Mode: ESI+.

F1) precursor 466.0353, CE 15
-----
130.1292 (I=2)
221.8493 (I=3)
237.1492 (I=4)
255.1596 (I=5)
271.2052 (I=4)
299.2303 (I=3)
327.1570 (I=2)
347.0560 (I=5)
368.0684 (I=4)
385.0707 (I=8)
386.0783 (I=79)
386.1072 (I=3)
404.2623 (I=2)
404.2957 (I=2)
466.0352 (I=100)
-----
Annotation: C16H15F3N3O6S2+; most likely C16H14F3N3O6S2 as [M+H]+. No structure assigned. This scan alone may not settle the call. Confidence 0.79.
Peak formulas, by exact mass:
  466.0352 = precursor
  386.0783 = C16H15F3N3O3S+
  385.0707 = C16H14F3N3O3S+•
  347.0560 = C15H14F3O4S+

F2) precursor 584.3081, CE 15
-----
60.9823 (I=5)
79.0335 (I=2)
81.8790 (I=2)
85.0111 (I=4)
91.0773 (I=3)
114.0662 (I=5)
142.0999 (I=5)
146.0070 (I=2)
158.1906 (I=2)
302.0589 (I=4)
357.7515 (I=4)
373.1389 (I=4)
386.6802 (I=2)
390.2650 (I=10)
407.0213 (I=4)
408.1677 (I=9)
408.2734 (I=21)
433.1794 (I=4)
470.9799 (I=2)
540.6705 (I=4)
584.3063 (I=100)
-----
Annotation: By mass alone: 158.1906 C10H24N+, 114.0662 C4H8N3O+. No confident formula. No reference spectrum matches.

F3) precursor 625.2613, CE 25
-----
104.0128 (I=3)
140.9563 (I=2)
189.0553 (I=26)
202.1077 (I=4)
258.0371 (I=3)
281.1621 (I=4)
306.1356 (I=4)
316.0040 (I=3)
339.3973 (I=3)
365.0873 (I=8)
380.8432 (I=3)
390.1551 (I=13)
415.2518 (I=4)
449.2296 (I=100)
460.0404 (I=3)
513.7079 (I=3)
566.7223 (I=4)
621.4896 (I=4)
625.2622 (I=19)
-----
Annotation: Neutral losses: C6H8O6 to 449.2296. Ranked ion formulas (unconfirmed): C29H41N2O13+ (score 0.14, explains 62%). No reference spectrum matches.

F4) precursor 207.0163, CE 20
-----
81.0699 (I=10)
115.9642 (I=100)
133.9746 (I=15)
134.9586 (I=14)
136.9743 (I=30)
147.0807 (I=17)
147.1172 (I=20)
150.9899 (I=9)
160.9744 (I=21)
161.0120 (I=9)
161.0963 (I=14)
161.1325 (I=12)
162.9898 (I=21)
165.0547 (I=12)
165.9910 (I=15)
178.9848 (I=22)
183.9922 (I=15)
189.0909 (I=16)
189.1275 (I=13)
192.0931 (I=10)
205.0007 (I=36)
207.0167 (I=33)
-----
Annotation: Neutral losses: C2H4 to 178.9848, C2H6O to 160.9744. No confident formula. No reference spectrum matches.

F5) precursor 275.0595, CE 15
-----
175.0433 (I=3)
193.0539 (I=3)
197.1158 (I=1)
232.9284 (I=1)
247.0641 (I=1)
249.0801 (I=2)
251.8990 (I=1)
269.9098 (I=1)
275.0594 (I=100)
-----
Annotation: Reads as calcium adduct ion (CaC13H15O4+). This scan alone may not settle the call. Confidence 0.81.

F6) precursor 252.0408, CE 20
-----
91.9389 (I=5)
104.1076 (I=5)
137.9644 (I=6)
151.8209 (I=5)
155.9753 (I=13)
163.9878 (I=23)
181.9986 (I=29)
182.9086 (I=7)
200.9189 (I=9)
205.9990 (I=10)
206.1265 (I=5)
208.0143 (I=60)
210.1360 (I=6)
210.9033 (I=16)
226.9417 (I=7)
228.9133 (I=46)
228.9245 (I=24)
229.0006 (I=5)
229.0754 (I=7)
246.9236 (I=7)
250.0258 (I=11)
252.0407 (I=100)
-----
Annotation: Neutral losses: C2H6O to 205.9990. No confident formula. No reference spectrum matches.

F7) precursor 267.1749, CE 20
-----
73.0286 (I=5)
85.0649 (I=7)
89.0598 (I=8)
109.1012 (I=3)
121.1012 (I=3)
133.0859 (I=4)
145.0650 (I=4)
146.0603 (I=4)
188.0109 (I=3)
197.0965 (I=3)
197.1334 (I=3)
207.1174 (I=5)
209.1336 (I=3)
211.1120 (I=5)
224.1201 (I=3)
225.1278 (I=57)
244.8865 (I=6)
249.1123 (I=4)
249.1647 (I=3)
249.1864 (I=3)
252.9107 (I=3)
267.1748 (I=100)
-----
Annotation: Best ion formula, uncertain: C19H23O+. Confidence 0.71.
Peak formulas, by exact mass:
  267.1748 = precursor
  249.1647 = C19H21+
  225.1278 = C16H17O+
  211.1120 = C15H15O+
  209.1336 = C16H17+
  207.1174 = C16H15+
  197.1334 = C15H17+
  197.0965 = C14H13O+
  145.0650 = C10H9O+
  121.1012 = C9H13+
  109.1012 = C8H13+
  85.0649 = C5H9O+

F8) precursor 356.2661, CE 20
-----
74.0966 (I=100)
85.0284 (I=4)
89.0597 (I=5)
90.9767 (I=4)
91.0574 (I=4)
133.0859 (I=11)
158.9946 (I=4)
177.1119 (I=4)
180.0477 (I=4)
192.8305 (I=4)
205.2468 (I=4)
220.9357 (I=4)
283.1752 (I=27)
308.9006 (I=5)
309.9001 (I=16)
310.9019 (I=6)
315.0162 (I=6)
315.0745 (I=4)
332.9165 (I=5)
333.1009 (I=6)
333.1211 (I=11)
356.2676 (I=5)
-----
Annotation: By mass alone: 133.0859 C6H13O3+, 74.0966 C4H12N+. No confident formula. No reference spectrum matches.

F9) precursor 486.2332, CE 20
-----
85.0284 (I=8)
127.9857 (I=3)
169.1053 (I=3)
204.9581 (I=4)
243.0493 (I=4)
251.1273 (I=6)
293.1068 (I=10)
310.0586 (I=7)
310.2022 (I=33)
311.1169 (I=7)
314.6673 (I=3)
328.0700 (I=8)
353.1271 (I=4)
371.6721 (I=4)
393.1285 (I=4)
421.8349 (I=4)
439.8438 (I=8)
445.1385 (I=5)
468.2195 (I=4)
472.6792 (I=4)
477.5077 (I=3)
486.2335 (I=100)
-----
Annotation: Neutral losses: C6H8O6 to 310.2022. By mass alone: 85.0284 C4H5O2+. No confident formula. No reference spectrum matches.

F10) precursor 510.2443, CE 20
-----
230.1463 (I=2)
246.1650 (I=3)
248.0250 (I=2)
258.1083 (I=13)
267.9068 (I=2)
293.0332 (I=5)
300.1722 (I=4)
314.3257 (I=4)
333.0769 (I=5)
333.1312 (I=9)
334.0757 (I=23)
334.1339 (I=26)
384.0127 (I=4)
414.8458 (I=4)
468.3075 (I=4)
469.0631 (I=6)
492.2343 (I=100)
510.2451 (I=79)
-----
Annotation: Neutral losses: H2O to 492.2343. Ranked ion formulas (unconfirmed): C26H41NO5PS+ (score 0.18, explains 60%). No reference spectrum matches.

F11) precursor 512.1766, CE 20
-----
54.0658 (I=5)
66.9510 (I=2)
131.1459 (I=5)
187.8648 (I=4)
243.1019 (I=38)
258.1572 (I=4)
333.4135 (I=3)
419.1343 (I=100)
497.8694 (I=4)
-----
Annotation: Ranked ion formulas (unconfirmed): C23H30NO12+ (score 0.45, explains 54%). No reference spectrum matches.

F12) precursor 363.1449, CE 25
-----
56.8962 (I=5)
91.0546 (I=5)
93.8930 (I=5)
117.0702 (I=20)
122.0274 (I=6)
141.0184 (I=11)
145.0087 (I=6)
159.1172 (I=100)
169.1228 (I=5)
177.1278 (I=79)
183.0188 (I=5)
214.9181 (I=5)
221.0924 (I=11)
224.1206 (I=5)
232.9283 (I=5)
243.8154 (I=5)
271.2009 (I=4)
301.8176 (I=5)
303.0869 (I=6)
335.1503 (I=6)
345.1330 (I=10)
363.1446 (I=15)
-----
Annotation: Ion formula C19H23O7+; adduct and structure open. This scan alone may not settle the call. Confidence 0.97.
Peak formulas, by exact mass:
  363.1446 = precursor
  345.1330 = C19H21O6+
  335.1503 = C18H23O6+
  303.0869 = C16H15O6+
  177.1278 = C12H17O+
  169.1228 = C10H17O2+
  159.1172 = C12H15+
  141.0184 = C6H5O4+
  117.0702 = C9H9+
  91.0546 = C7H7+

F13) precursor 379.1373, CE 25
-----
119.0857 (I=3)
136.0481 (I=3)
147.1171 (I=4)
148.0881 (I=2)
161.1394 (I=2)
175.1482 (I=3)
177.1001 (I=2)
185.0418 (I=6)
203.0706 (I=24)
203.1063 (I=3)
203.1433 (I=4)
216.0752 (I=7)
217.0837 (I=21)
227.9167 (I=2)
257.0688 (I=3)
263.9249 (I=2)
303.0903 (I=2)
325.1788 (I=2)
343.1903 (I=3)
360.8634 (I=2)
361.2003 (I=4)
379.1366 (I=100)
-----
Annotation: Best ion formula, uncertain: C17H24NaO8+. This scan alone may not settle the call. Confidence 0.69.
Peak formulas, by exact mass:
  379.1366 = precursor
  217.0837 = C11H14NaO3+
  216.0752 = C11H13NaO3+•
  203.1433 = C14H19O+
  203.1063 = C13H15O2+
  203.0706 = C12H11O3+
  185.0418 = C6H10NaO5+
  175.1482 = C13H19+
  147.1171 = C11H15+
  119.0857 = C9H11+

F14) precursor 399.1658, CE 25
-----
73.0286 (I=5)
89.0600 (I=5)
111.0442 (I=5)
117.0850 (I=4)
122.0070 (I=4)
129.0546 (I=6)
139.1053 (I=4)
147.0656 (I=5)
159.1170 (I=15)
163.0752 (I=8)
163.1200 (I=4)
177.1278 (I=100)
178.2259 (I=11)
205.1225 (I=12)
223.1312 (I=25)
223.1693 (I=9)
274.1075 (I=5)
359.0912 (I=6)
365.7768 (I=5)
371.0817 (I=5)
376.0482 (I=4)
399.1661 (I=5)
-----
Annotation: C19H27O9+; most likely C19H26O9 as [M+H]+. No structure assigned. Confidence 0.88.
Peak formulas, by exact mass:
  399.1661 = precursor
  223.1693 = C14H23O2+
  205.1225 = C13H17O2+
  177.1278 = C12H17O+
  163.0752 = C10H11O2+
  159.1170 = C12H15+
  147.0656 = C6H11O4+
  129.0546 = C6H9O3+
  111.0442 = C6H7O2+
  89.0600 = C4H9O2+
  73.0286 = C3H5O2+

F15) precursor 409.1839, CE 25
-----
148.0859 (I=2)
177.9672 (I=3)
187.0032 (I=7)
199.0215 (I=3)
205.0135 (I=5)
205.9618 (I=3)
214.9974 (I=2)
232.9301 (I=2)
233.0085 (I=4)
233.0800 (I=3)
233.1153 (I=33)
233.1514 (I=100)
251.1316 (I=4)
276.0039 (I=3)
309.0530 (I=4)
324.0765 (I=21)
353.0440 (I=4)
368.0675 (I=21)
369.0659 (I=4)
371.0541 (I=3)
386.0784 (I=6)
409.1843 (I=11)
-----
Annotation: Ion formula C16H34KO9+; adduct and structure open. This ion alone may not settle the call.

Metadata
Study organism: Homo sapiens
Data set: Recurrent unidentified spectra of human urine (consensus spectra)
